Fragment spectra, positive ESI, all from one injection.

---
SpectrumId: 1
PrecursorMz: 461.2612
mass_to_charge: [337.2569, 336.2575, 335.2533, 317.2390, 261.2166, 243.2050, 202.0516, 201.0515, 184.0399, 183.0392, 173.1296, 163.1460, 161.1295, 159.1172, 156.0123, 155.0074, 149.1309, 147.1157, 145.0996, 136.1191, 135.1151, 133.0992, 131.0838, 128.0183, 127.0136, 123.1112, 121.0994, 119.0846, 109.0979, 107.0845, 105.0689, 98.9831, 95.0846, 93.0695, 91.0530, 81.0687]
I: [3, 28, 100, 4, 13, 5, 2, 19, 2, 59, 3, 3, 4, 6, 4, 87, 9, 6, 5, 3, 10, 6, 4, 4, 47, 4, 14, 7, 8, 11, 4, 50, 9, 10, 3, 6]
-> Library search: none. No formula scored well. By mass alone: 159.1172 C12H15+, 119.0846 C9H11+, 95.0846 C7H11+, 93.0695 C7H9+. tR 429 s.

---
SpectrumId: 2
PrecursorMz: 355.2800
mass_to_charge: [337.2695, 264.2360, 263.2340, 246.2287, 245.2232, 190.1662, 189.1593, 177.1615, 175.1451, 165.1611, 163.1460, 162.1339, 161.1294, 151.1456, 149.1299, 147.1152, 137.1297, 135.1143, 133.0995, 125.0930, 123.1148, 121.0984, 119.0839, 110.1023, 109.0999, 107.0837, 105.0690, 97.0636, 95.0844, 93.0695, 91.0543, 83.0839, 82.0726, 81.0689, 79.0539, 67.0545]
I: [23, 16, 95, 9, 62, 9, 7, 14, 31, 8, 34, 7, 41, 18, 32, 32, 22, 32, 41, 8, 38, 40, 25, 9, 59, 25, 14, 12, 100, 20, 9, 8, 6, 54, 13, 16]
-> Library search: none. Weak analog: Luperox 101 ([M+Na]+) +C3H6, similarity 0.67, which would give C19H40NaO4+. No formula scored well. Precursor loses H2O to 337.2695. By mass alone: 105.0690 C8H9+, 93.0695 C7H9+, 91.0543 C7H7+, 79.0539 C6H7+, 67.0545 C5H7+. tR 432 s.

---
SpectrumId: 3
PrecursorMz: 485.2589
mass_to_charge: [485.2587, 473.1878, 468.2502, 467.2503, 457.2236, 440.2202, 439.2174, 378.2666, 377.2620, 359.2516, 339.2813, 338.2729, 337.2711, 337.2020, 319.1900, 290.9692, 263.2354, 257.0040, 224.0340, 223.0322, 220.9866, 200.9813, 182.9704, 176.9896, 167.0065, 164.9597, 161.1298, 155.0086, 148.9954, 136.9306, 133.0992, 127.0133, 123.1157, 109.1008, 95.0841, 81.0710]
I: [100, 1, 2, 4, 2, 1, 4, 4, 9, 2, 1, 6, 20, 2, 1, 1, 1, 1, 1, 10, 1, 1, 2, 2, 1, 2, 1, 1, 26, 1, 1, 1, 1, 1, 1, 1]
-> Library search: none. No formula scored well. Precursor loses C2H6O to 439.2174. By mass alone: 109.1008 C8H13+. tR 449 s.

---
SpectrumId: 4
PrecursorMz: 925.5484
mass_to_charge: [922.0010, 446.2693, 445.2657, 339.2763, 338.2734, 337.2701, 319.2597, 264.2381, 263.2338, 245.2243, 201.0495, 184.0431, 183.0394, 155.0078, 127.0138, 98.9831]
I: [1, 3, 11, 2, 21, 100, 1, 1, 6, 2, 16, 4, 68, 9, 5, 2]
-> Best ion formula, uncertain: C46H87O14P2+. This ion alone may not settle the call. Much of the strong signal is not assigned to this ion. tR 449 s.

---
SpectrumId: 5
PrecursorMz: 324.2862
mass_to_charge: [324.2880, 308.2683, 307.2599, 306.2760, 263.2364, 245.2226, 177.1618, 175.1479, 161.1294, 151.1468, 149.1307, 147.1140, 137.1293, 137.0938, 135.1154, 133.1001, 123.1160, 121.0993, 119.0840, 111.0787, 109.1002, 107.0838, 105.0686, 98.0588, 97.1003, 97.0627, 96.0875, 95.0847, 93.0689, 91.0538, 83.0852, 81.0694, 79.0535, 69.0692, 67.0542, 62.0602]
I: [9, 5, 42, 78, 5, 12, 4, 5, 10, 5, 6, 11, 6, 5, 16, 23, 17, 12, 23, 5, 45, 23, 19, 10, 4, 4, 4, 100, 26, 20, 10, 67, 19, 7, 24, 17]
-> Likely formula C20H37NO2 ([M+H]+, ion C20H38NO2+). Estimated probability 0.98. tR 463 s.
Peak assignments: m/z 62.0602 C2H8NO+; m/z 67.0542 C5H7+; m/z 69.0692 C5H9+; m/z 79.0535 C6H7+; m/z 81.0694 C6H9+; m/z 83.0852 C6H11+; m/z 91.0538 C7H7+; m/z 93.0689 C7H9+; m/z 95.0847 C7H11+; m/z 97.1003 C7H13+; m/z 98.0588 C5H8NO+; m/z 105.0686 C8H9+; m/z 109.1002 C8H13+; m/z 123.1160 C9H15+; m/z 133.1001 C10H13+; m/z 135.1154 C10H15+; m/z 151.1468 C11H19+; m/z 175.1479 C13H19+; m/z 263.2364 C18H31O+ loss of C2H7NO; m/z 324.2880 C20H38NO2+ precursor

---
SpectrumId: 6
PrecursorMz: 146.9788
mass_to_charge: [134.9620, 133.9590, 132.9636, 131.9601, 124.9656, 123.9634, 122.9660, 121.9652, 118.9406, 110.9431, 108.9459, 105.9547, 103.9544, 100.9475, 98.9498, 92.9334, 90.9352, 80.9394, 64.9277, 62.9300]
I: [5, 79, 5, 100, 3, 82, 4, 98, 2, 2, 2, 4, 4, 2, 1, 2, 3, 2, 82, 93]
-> Likely inorganic or metal-containing ion. Estimated probability 0.80. tR 594 s.

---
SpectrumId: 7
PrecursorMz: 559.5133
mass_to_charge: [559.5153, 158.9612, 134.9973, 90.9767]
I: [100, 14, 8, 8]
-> Likely inorganic or metal-containing ion. This scan alone may not settle the call. Estimated probability 0.74. tR 750 s.

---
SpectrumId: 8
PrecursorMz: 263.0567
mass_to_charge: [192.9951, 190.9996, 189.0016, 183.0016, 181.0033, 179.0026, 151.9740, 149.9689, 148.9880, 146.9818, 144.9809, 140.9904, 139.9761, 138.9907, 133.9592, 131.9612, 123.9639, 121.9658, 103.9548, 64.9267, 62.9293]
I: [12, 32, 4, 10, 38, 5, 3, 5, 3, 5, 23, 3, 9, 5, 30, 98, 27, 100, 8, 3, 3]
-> Likely inorganic or metal-containing ion. Estimated probability 0.80. tR 789 s.

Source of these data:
Source given for the study: food metagenome
Instrument: maXis
Preparation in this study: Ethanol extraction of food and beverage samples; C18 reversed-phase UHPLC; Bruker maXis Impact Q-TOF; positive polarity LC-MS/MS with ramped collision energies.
Extract: ethanol
Material: food and beverage
Method: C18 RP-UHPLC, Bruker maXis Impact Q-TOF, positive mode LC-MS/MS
Data set: Global Foodomics dataset 3500
Keywords: food
